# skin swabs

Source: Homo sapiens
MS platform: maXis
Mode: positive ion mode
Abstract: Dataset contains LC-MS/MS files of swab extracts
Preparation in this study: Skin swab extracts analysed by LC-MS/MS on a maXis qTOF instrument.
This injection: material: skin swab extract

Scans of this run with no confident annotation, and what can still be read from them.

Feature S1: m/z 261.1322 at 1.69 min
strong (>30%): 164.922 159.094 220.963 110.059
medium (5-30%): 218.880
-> Ion formula probably C10H22NaO6+. Another ion of the same compound would help confirm this.

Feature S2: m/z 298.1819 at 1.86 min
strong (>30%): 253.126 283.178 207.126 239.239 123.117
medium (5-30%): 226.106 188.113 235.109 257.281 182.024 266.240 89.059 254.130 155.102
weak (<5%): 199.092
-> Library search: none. No formula scored well. Neutral losses: C2H7N to 253.126. By mass alone: 123.117 C9H15+, 89.059 C4H9O2+.

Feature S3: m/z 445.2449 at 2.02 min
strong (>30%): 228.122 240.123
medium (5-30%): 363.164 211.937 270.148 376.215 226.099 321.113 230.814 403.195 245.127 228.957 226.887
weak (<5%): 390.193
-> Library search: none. Formula candidates: C23H33N4O5+ (71% of fragment height). Neutral losses: C3H6 to 403.195.
